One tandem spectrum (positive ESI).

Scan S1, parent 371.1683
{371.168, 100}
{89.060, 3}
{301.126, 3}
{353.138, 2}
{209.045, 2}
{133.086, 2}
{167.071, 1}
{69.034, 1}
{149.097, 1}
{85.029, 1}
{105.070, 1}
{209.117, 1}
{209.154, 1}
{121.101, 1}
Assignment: Losses from the precursor: C6H10O5 to 209.117. Small ions: 149.097 C10H13O+, 133.086 C6H13O3+, 121.101 C9H13+, 105.070 C8H9+, 89.060 C4H9O2+, 85.029 C4H5O2+. CE 27.5.

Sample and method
Study organism: Euonymus alatus
Acquired on: Q Exactive
Title: Reference metabolome of Euonymus alatus, several tissues, redundant spectra removed
